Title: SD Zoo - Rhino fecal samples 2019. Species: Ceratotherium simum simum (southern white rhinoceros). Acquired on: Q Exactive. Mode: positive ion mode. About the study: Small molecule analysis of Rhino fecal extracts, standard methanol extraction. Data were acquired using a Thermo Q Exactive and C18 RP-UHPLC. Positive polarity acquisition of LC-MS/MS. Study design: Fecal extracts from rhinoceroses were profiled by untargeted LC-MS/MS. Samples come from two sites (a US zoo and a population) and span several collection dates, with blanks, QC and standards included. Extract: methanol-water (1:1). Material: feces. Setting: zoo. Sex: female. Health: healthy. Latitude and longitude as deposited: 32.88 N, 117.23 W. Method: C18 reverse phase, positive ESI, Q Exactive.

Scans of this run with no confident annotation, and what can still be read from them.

{"spectrum": "F1", "prec_mz": 236.1127, "charge_state": "1+", "rt_sec": 175, "mz_values": [50.9975,57.0339,86.0150,91.0541,158.0956,159.0651,161.1319], "intensity_values": [4.61,10.62,5.59,11.30,6.08,100.00,7.42], "ann": ["","C3H5O+","","C7H7+","","C7H11O4+",""]}
Call: Tentatively triacetin, CC(=O)OCC(COC(C)=O)OC(C)=O (C9H14O6, [M+NH4]+).
Chance of each structure for C9H14O6 [M+NH4]+: 0.56 triacetin, CC(=O)OCC(COC(C)=O)OC(C)=O | 0.44 not listed

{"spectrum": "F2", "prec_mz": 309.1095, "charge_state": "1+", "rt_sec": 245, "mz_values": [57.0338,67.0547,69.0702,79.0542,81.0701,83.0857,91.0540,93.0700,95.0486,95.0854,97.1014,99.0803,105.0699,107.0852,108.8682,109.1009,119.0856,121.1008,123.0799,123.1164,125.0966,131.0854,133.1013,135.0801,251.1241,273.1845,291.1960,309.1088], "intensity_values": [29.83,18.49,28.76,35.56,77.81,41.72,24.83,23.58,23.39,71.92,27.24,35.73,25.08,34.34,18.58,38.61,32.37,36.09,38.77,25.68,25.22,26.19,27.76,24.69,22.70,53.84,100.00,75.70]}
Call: By mass alone: 135.0801 C9H11O+, 133.1013 C10H13+, 131.0854 C10H11+, 123.1164 C9H15+, 121.1008 C9H13+, 119.0856 C9H11+, 109.1009 C8H13+, 107.0852 C8H11+, 105.0699 C8H9+, 99.0803 C6H11O+, 97.1014 C7H13+, 95.0854 C7H11+, 95.0486 C6H7O+, 93.0700 C7H9+, 91.0540 C7H7+, 83.0857 C6H11+, 81.0701 C6H9+, 79.0542 C6H7+, 69.0702 C5H9+, 57.0338 C3H5O+. Possible markers: 91.0540 (benzyl or tropylium).

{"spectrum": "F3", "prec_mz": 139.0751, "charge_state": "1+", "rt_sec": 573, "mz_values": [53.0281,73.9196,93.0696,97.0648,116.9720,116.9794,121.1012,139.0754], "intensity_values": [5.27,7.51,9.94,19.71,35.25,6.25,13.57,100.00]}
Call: Best ion formula, uncertain: C8H11O2+. The call may need more than this one scan.
